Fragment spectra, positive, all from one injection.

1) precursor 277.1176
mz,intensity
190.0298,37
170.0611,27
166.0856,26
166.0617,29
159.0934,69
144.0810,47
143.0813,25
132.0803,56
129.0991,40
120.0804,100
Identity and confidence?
Best ion formula, uncertain: C14H17N2O4+. Retention 63 s.

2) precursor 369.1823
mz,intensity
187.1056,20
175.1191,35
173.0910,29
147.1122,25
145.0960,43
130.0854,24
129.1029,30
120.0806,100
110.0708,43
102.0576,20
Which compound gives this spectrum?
Low-mass fragments fit 145.0960 C6H13N2O2+. Retention 46 s.

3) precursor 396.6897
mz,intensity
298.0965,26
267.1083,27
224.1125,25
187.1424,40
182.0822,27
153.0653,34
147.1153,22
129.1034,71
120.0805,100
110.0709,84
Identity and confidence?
Unknown. Retention 80 s.

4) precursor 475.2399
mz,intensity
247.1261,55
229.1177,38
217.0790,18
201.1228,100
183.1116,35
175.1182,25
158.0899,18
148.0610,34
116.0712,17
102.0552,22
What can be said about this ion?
Low-mass fragments fit 116.0712 C5H10NO2+, 102.0552 C4H8NO2+. Retention 44 s.

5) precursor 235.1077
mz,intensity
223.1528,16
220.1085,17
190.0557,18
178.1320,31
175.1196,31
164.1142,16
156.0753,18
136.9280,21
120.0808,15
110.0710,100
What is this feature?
Best ion formula, uncertain: C12H15N2O3+. This ion alone may not settle the call. Much of the strong signal is not assigned to this ion. Retention 51 s.

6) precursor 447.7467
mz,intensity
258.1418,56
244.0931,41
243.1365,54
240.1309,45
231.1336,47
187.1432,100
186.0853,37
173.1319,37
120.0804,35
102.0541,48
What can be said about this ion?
Low-mass fragments fit 102.0541 C4H8NO2+. Retention 81 s.

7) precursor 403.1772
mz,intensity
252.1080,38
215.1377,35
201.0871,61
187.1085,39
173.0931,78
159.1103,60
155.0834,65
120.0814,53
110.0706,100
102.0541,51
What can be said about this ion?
Low-mass fragments fit 102.0541 C4H8NO2+. Retention 78 s.

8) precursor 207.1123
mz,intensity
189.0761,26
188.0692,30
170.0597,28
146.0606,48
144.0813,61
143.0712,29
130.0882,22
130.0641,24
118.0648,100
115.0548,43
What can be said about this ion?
C11H15N2O2+; most likely C11H14N2O2 as [M+H]+. No structure assigned. Much of the strong signal is not assigned to this ion. Retention 51 s.

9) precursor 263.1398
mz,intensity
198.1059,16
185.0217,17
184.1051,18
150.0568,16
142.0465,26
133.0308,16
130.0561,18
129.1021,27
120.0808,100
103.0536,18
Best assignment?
Tentative formulas, best first: C14H19N2O3+ (36% of fragment height). Retention 78 s.

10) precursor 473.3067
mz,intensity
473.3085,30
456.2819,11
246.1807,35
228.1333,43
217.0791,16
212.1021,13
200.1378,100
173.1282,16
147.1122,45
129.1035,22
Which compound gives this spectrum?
C21H41N6O6+; most likely C21H40N6O6 as [M+H]+. No structure assigned. Class: Polypeptides. This scan alone may not settle the call. Retention 33 s.
Annotated peaks: 147.1122: C6H15N2O2+; 173.1282: C8H17N2O2+; 212.1021: C9H14N3O3+; 228.1333: C10H18N3O3+; 246.1807: C11H24N3O3+; 456.2819: C21H38N5O6+ (loss of NH3); 473.3085: precursor
Candidates for C21H40N6O6 [M+H]+, with the chance of each: CC(C)CC(NC(=O)C(N)CC(N)=O)C(=O)NC(C(=O)NC(CCCCN)C(=O)O)C(C)C (in silico), p=7%; CCC(C)C(NC(=O)C(N)CC(N)=O)C(=O)NC(C(=O)NC(CCCCN)C(=O)O)C(C)C (in silico), p=5%; not listed, p=88%

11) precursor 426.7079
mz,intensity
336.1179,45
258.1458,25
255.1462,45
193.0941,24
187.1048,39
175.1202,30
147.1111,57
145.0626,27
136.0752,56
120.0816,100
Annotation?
Unknown. Retention 69 s.

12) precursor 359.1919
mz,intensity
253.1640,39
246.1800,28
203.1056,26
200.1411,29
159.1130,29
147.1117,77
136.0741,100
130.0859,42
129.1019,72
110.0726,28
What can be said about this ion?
Low-mass fragments fit 147.1117 C6H15N2O2+. Retention 80 s.

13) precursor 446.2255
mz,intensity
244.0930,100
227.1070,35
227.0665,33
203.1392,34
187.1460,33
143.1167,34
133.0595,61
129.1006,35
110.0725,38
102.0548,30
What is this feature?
Low-mass fragments fit 102.0548 C4H8NO2+. Retention 89 s.

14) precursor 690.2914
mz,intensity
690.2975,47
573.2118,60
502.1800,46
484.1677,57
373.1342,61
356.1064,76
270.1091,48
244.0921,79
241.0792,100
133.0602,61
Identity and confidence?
Not annotated. Retention 43 s.

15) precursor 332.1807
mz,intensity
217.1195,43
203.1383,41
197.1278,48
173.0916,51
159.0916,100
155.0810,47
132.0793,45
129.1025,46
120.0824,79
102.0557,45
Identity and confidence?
Neutral losses: C5H7NO3 to 203.1383. Low-mass fragments fit 102.0557 C4H8NO2+. Retention 60 s.

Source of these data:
Source: Mus musculus
Instrument: maXis
Preparation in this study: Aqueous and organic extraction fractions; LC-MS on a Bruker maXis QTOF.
Run details: extract: aqueous
Dataset: Mouse dataset
